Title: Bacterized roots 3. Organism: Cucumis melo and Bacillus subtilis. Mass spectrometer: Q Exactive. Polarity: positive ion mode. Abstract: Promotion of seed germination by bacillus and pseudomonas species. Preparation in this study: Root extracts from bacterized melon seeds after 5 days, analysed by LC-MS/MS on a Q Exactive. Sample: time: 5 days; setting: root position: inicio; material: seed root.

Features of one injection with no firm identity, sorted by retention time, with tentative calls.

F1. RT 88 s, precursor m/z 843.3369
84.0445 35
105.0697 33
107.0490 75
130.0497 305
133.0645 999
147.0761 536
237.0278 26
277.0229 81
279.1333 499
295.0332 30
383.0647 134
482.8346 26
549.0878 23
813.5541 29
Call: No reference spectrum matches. Formula: undetermined. Fragments with one fitting formula: 147.0761 C5H11N2O3+, 130.0497 C5H8NO3+, 107.0490 C7H7O+.

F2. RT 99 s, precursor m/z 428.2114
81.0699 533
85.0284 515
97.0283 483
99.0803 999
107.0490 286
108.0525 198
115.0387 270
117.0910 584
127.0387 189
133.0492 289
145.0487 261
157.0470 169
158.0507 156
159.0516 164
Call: Ion C17H34NO11+, likely [M+NH4]+ of C17H30O11; structure open. This scan alone may not settle the call.
Peak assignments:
81.0699: C6H9+
85.0284: C4H5O2+
97.0283: C5H5O2+
99.0803: C6H11O+
107.0490: C7H7O+
115.0387: C5H7O3+
117.0910: C6H13O2+
127.0387: C6H7O3+
133.0492: C5H9O4+
145.0487: C6H9O4+

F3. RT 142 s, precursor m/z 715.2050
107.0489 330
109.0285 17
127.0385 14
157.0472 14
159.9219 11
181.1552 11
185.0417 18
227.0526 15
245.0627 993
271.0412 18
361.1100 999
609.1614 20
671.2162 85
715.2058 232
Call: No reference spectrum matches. Ranked ion formulas (unconfirmed): C29H40NaO19+, score 0.54. Top candidate: [M+Na]+ of C29H40O19. Under C29H40NaO19+: fragment formulas: 671.2162 C28H40NaO17+, 361.1100 C13H22NaO10+, 245.0627 C8H14NaO7+, 107.0489 C7H7O+.

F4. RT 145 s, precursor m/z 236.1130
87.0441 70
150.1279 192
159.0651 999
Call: Tentatively triacetin, CC(=O)OCC(COC(C)=O)OC(C)=O or a related isomer (C9H14O6, [M+NH4]+).
Peak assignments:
87.0441: C4H7O2+
159.0651: C7H11O4+ loss of C2H7NO2
Possible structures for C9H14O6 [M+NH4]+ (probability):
triacetin, CC(=O)OCC(COC(C)=O)OC(C)=O (41%)
something else (59%)

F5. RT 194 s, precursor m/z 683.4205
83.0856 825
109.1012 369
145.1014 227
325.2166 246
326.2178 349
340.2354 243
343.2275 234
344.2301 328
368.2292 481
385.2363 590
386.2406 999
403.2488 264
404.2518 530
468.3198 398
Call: Ion formula probably C36H60NO11+. What was isolated is the M+1 isotope of that ion.

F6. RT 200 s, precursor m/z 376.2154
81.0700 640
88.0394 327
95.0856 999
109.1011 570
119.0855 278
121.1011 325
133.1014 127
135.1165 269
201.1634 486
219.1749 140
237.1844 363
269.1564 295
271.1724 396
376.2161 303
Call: Ion formula probably C18H34NO5S+.
Peak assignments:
81.0700: C6H9+
88.0394: C3H6NO2+
95.0856: C7H11+
109.1011: C8H13+
119.0855: C9H11+
121.1011: C9H13+
133.1014: C10H13+
135.1165: C10H15+
201.1634: C15H21+
219.1749: C15H23O+
237.1844: C15H25O2+
269.1564: C15H25O2S+
271.1724: C15H27O2S+
376.2161: C18H34NO5S+ precursor

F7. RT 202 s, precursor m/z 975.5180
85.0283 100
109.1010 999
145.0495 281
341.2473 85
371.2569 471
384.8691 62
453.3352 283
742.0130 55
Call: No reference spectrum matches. Formula: undetermined. Fragments with one fitting formula: 145.0495 C6H9O4+, 109.1010 C8H13+, 85.0283 C4H5O2+.

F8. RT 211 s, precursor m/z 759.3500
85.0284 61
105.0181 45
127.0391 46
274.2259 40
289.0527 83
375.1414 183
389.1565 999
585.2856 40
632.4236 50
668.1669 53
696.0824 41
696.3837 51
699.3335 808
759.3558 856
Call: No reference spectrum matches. Ranked ion formulas (unconfirmed): C45H52NaO9+, score 0.22. Fragments with one fitting formula: 85.0284 C4H5O2+.

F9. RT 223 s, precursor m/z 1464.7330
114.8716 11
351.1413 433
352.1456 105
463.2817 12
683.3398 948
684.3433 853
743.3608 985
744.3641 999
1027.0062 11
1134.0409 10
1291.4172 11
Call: Ion formula probably C76H112NaO26+. What was isolated is the M+1 isotope of that ion.

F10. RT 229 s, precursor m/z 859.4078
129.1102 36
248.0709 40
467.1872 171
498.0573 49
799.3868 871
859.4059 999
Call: Ion formula probably C43H64NaO16+.
Peak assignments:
467.1872: C21H32NaO10+
799.3868: C41H60NaO14+ loss of C2H4O2
859.4059: C43H64NaO16+ precursor

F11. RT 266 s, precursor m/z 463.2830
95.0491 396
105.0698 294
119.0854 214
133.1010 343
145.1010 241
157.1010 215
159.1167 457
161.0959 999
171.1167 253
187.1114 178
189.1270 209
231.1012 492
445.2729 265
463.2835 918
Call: Ion formula probably C30H39O4+.
Peak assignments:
95.0491: C6H7O+
105.0698: C8H9+
119.0854: C9H11+
133.1010: C10H13+
145.1010: C11H13+
157.1010: C12H13+
159.1167: C12H15+
161.0959: C11H13O+
171.1167: C13H15+
187.1114: C13H15O+
189.1270: C13H17O+
231.1012: C14H15O3+
445.2729: C30H37O3+ loss of H2O
463.2835: C30H39O4+ precursor
Possible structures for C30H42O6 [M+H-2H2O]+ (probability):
C=C(C)C=CC(=O)C(C)(O)C1C(O)CC2(C)C3CC=C4C(CC(O)C(=O)C4(C)C)C3(C)C(=O)CC12C (17%)
something else (83%)

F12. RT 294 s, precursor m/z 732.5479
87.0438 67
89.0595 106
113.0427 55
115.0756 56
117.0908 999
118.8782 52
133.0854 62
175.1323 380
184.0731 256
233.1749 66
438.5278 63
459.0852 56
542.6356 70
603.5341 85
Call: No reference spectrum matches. Formula: undetermined. Fragments with one fitting formula: 117.0908 C6H13O2+, 115.0756 C6H11O2+, 89.0595 C4H9O2+, 87.0438 C4H7O2+.

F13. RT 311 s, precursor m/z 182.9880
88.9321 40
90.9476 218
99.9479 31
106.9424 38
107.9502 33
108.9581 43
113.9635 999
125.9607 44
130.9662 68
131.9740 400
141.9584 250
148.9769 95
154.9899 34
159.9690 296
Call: Likely inorganic or metal-containing ion.

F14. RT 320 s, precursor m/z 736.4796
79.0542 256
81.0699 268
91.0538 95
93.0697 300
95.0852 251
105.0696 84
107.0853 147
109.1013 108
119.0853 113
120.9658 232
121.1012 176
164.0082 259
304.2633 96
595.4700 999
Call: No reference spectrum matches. Formula: undetermined. Fragments with one fitting formula: 121.1012 C9H13+, 119.0853 C9H11+, 109.1013 C8H13+, 107.0853 C8H11+, 105.0696 C8H9+, 95.0852 C7H11+, 93.0697 C7H9+, 91.0538 C7H7+, 81.0699 C6H9+, 79.0542 C6H7+.

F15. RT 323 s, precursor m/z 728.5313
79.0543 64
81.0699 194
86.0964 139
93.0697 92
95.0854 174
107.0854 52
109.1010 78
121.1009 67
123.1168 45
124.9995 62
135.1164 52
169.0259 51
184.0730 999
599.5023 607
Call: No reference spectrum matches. Formula: undetermined. Fragments with one fitting formula: 135.1164 C10H15+, 121.1009 C9H13+, 109.1010 C8H13+, 107.0854 C8H11+, 95.0854 C7H11+, 93.0697 C7H9+, 86.0964 C5H12N+, 81.0699 C6H9+, 79.0543 C6H7+.

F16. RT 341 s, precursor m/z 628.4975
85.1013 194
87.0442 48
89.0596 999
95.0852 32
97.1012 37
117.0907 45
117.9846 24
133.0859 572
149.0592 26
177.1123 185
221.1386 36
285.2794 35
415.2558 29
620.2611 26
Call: Tentatively CCCCCCCCCCCCCCOCCOCCOCCOCCOCCOCCOCCOCCOCCO or a related isomer (C32H66O10, [M+NH4]+). Class: Organooxygen compounds.
Peak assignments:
85.1013: C6H13+
87.0442: C4H7O2+
89.0596: C4H9O2+
117.0907: C6H13O2+
133.0859: C6H13O3+
177.1123: C8H17O4+
Possible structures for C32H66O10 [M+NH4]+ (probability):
CCCCCCCCCCCCCCOCCOCCOCCOCCOCCOCCOCCOCCOCCO (69%)
something else (31%)

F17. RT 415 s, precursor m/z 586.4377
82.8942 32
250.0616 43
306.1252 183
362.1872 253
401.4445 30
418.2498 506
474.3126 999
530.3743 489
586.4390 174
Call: Ion C36H61NO3P+, likely [M+H]+ of C36H60NO3P; structure open.
Peak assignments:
250.0616: C12H13NO3P+
306.1252: C16H21NO3P+
362.1872: C20H29NO3P+
418.2498: C24H37NO3P+
474.3126: C28H45NO3P+
530.3743: C32H53NO3P+ loss of C4H8
586.4390: C36H61NO3P+ precursor
Possible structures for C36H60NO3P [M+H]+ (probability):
CCCCN(CCCC)P(=O)(Oc1ccc(C(C)(C)C)cc1C(C)(C)C)Oc1ccc(C(C)(C)C)cc1C(C)(C)C (in silico) (11%)
CC(C)(C)c1cc(C(C)(C)C)c(OP(N)(=O)Oc2c(C(C)(C)C)cc(C(C)(C)C)cc2C(C)(C)C)c(C(C)(C)C)c1 (in silico) (3%)
something else (86%)
